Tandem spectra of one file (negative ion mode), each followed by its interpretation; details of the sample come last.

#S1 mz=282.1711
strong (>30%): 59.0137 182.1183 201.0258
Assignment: Ion formula probably C15H24NO4-. This scan alone may not settle the call. The spectrum may be mixed. RT = 0.8 min Energy setting: 30.
Assigned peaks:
59.0137 = C2H3O2-
182.1183 = C10H16NO2-

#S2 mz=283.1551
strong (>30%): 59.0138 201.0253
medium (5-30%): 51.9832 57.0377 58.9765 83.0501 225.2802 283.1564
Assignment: Ion formula probably C15H23O5-. This scan alone may not settle the call. The spectrum may be mixed. RT = 0.8 min Energy setting: 30.

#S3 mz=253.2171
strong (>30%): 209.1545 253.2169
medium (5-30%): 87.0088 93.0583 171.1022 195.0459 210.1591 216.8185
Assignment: Tentatively the lipid FA 16:1 (C16H30O2, [M-H]-). The spectrum may be mixed. RT = 0.8 min Energy setting: 30.
Assigned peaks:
209.1545 = C13H21O2-
253.2169 = precursor

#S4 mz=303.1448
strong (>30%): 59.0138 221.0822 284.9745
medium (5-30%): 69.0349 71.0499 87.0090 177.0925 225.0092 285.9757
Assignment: The ion is C14H23O7-. This scan alone may not settle the call. The spectrum may be mixed. RT = 0.8 min Energy setting: 30.
Assigned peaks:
59.0138 = C2H3O2-
69.0349 = C4H5O-
71.0499 = C4H7O-
87.0090 = C3H3O3-
177.0925 = C11H13O2-
221.0822 = C12H13O4-

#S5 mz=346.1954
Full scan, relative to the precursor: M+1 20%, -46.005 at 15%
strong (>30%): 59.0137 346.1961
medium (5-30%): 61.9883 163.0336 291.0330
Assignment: Ion formula probably C17H29O7-. What was isolated is the M+1 isotope of that ion. RT = 0.8 min Energy setting: 30.

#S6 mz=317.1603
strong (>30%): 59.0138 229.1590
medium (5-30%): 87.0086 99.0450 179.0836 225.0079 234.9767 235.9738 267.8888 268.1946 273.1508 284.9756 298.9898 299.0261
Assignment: The ion is C15H25O7-. This scan alone may not settle the call. Some main peaks are unassigned, so the spectrum may be mixed. The spectrum may be mixed. RT = 0.8 min Energy setting: 30.

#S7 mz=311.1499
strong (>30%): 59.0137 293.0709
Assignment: Ion formula probably C16H23O6-. This ion alone may not settle the call. The spectrum may be mixed. RT = 0.8 min Energy setting: 30.

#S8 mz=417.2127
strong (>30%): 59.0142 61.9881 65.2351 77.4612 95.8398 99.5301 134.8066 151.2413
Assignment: The ion is C20H33O9-. This ion alone may not settle the call. Some main peaks are unassigned, so the spectrum may be mixed. The spectrum may be mixed. RT = 0.8 min Energy setting: 30.

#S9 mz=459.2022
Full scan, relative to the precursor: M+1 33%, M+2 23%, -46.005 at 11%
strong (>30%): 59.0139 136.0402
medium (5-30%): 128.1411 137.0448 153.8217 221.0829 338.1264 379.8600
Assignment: Ion formula probably C25H31O8-. RT = 0.8 min Energy setting: 30.

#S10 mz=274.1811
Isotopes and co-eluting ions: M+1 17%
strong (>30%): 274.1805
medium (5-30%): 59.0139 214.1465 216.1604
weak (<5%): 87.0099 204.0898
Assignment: Ion formula probably C17H24NO2-. RT = 0.8 min Energy setting: 30.

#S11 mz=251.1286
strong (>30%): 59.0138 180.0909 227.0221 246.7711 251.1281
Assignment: Ion formula probably C14H19O4-. This scan alone may not settle the call. The spectrum may be mixed. RT = 0.8 min Energy setting: 30.

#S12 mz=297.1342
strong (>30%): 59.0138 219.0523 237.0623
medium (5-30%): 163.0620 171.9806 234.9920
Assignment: The ion is C15H21O6-. This scan alone may not settle the call. The spectrum may be mixed. RT = 0.8 min Energy setting: 30.

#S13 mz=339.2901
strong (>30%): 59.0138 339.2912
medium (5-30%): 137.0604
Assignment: Ion formula probably C21H39O3-. This scan alone may not settle the call. The spectrum may be mixed. RT = 0.8 min Energy setting: 30.
Assigned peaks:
59.0138 = C2H3O2-
137.0604 = C8H9O2-
339.2912 = precursor

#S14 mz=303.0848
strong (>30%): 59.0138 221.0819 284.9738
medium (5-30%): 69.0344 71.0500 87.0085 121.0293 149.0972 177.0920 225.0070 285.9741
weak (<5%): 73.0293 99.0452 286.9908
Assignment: Not annotated. The spectrum may be mixed. RT = 0.8 min Energy setting: 30.

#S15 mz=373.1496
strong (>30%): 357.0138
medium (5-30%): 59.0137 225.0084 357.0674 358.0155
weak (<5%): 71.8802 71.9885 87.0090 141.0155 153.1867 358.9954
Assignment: Ion formula probably C17H25O9-. This scan alone may not settle the call. Some main peaks are unassigned, so the spectrum may be mixed. The spectrum may be mixed. RT = 0.8 min Energy setting: 30.

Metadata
Organism: Caenorhabditis elegans
Acquired on: Thermo Orbitrap ID-X Tribrid
Study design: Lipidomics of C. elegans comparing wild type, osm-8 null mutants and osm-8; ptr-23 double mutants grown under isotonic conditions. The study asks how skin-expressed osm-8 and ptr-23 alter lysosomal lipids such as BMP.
Medium: NGM plates with OP50, 51 mM NaCl
Genotype: osm-8(dr170) mutant
Time: day 1 adult
Method: negative mode lipidomics, C18
Material: whole worms (day 1 adults)
Data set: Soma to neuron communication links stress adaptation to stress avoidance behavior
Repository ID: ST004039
